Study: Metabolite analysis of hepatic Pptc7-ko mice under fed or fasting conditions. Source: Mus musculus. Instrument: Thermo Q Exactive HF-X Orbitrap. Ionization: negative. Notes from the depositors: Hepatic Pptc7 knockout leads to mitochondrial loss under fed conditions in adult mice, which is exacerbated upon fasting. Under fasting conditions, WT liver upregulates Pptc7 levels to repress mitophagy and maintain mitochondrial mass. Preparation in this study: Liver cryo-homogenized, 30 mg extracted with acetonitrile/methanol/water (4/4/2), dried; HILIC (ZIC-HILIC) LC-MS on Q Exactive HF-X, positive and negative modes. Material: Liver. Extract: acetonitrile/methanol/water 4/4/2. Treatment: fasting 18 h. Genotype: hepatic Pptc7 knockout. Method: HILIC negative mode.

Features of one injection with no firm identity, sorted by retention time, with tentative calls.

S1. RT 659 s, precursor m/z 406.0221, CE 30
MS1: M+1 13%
(78.9580, 100) <O3P->|(388.0118, 2)|(406.0224, 11) <C11H13N5O8PS- precursor>
-> Best ion formula, uncertain: C11H13N5O8PS-. Another ion of the same compound would help confirm this. (p = 0.72)

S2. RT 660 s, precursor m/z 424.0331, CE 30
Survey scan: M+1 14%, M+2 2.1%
(78.9579, 100) <O3P->|(134.0462, 2)|(388.0120, 8)|(406.0224, 29) <C11H13N5O8PS- loss of H2O>
-> C11H15N5O9PS-; most likely C11H16N5O9PS as [M-H]-. No structure assigned. (p = 0.73).
Ranked candidates for C11H16N5O9PS [M-H]-: Nc1ncnc2c1ncn2C1OC(COP(=O)(O)CS(=O)(=O)O)C(O)C1O, p=0.21; Nc1ncnc2c1ncn2C1OC(COS(=O)(=O)CP(=O)(O)O)C(O)C1O (in silico), p=0.03; something else, p=0.76

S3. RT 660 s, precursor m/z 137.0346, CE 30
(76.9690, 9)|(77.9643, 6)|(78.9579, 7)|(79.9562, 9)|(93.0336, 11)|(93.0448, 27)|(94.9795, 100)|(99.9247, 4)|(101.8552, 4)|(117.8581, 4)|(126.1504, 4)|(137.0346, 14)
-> The ion is C6H5N2O2-. Possibly formed in the source. The spectrum may be mixed.

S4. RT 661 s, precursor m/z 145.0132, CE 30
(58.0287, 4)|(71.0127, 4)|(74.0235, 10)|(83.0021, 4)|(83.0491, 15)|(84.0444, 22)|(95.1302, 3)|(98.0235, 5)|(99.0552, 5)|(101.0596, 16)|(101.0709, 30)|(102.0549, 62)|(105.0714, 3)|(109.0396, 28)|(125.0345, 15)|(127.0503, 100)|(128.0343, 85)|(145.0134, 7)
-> Not annotated. The spectrum may be mixed.

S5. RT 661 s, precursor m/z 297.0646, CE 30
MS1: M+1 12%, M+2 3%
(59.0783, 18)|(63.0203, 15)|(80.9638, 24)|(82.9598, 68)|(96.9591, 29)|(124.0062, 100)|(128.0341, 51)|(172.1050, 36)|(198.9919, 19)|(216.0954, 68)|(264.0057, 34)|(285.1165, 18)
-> The ion is C10H17O8S-. A better scan would help confirm this. Some main peaks are unassigned, so the spectrum may be mixed.

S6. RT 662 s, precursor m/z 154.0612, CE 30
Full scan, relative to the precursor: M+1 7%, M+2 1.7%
(59.0127, 100) <C2H3O2- loss of C4H5N3>|(72.0080, 3)|(93.0448, 12) <C5H5N2- loss of CH3NO2>|(108.0557, 3)|(110.0714, 6) <C5H8N3- loss of CO2>|(136.0508, 5) <C6H6N3O- loss of H2O>|(137.0348, 19) <C6H5N2O2- loss of NH3>|(154.0614, 91) <C6H8N3O2- precursor>
-> Likely histidine, NC(Cc1c[nH]cn1)C(=O)O or a close isomer (C6H9N3O2, [M-H]-). Likely class: Carboxylic acids and derivatives. (p = 0.80).
Ranked candidates for C6H9N3O2 [M-H]-: histidine, NC(Cc1c[nH]cn1)C(=O)O, p=0.46; something else, p=0.54

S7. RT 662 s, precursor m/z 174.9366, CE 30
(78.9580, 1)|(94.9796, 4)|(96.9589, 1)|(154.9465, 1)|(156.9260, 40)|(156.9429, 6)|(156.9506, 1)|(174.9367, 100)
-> Reads as inorganic or metal-containing ion. (p = 0.80)

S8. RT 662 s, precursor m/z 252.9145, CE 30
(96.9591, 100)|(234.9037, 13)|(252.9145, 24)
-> Reads as inorganic or metal-containing ion. (p = 0.80)

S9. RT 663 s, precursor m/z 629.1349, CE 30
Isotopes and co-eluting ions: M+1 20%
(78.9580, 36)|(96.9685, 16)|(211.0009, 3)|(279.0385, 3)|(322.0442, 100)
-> Formula candidates: C20H30N4O17P- 0.43.

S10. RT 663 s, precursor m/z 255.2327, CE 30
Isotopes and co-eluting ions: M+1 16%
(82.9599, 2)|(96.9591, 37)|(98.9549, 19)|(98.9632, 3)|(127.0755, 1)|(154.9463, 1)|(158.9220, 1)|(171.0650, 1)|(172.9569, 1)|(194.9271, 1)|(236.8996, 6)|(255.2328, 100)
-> Best ion formula, uncertain: C16H31O2-.

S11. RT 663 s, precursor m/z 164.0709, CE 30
(57.0333, 3)|(59.0127, 4) <C2H3O2->|(66.0087, 9)|(70.0510, 2)|(72.0080, 20) <C2H2NO2- loss of C7H8>|(72.9922, 3)|(74.0237, 7) <C2H4NO2- loss of C7H6>|(75.0077, 45)|(78.9579, 7)|(79.9563, 5)|(80.9642, 3)|(87.0077, 4)|(96.9592, 3)|(99.0077, 4)|(99.9249, 3)|(117.9180, 4)|(119.9505, 3)|(119.9951, 3)|(120.0444, 4) <C7H6NO- loss of C2H4O>|(121.0285, 19) <C7H5O2- loss of C2H5N>|(128.0343, 2)|(129.0184, 21)|(134.0224, 14)|(136.0394, 4) <C7H6NO2- loss of C2H4>|(136.9904, 14)|(147.0442, 93) <C9H7O2- loss of NH3>|(158.8658, 2)|(164.0708, 100) <C9H10NO2- precursor>
-> C9H10NO2-; most likely C9H11NO2 as [M-H]-. No structure assigned. (p = 0.87).
Ranked candidates for C9H11NO2 [M-H]-: Phenylalanine, NC(Cc1ccccc1)C(=O)O, p=0.23; something else, p=0.77

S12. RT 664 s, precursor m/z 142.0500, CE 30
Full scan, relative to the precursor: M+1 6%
(59.0127, 1) <C2H3O2- loss of C4H5NO>|(60.0160, 1)|(98.0601, 1) <C5H8NO- loss of CO2>|(142.0500, 100) <C6H8NO3- precursor>
-> Best ion formula, uncertain: C6H8NO3-. (p = 0.89)

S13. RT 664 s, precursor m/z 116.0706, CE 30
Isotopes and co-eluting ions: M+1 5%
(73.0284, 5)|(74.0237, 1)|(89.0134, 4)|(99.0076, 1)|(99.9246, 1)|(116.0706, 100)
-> The ion is C5H10NO2-.

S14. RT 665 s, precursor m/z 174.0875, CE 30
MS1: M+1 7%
(131.0816, 100) <C5H11N2O2- loss of HNCO>|(155.9460, 33)|(156.9260, 8)|(156.9433, 7)|(157.0133, 15)|(174.0876, 3) <C6H12N3O3- precursor>
-> Likely Citrulline, NC(=O)NCCCC(N)C(=O)O (C6H13N3O3, [M-H]-). Likely class: Carboxylic acids and derivatives. (p = 0.73).
Ranked candidates for C6H13N3O3 [M-H]-: Citrulline, NC(=O)NCCCC(N)C(=O)O, p=0.73; something else, p=0.27

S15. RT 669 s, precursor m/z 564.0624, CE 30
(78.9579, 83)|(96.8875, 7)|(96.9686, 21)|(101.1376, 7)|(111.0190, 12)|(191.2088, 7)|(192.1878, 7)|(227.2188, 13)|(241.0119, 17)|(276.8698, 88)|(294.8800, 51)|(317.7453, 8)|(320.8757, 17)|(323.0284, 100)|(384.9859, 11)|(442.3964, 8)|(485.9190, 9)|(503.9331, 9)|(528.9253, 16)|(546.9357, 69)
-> Tentatively NC1C(CO)OC(OP(=O)(O)OP(=O)(O)OCC2OC(n3ccc(=O)[nH]c3=O)C(O)C2O)C(O)C1O or a related isomer (C15H25N3O16P2, [M-H]-). Some main peaks are unassigned, so the spectrum may be mixed.

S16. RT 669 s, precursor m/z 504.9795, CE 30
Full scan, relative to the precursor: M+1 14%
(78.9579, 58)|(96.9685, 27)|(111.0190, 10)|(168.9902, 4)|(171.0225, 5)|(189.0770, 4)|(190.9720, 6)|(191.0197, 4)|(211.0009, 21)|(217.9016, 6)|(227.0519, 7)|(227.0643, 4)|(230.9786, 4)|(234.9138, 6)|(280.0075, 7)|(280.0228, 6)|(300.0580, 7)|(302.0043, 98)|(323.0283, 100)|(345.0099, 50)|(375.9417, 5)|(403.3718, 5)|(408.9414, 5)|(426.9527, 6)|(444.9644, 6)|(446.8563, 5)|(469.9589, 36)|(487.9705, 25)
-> Reads as inorganic or metal-containing ion. A better scan would help confirm this. (p = 0.78)

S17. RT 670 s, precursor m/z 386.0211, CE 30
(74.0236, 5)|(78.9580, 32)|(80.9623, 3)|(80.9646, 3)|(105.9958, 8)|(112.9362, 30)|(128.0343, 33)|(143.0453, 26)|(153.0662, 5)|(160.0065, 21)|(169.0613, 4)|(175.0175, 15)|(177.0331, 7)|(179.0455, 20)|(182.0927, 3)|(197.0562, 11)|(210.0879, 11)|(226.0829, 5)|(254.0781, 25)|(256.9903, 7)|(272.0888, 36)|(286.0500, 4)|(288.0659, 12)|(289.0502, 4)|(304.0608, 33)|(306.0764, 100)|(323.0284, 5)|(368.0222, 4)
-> No annotation.

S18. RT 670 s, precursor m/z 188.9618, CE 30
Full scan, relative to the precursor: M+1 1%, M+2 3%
(78.9579, 100) <O3P->|(170.9512, 3)|(188.9619, 9) <C2H6O6PS- precursor>
-> Best ion formula, uncertain: C2H6O6PS-. (p = 0.69).
Ranked candidates for C2H7O6PS [M-H]-: methoxysulfonylmethylphosphonic acid, COS(=O)(=O)CP(=O)(O)O, p=0.18; COP(=O)(O)CS(=O)(=O)O (in silico), p=0.06; something else, p=0.76

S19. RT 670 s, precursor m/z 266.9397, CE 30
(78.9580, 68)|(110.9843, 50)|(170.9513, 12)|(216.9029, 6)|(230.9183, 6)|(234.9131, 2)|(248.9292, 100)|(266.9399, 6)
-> Reads as inorganic or metal-containing ion. (p = 0.80)
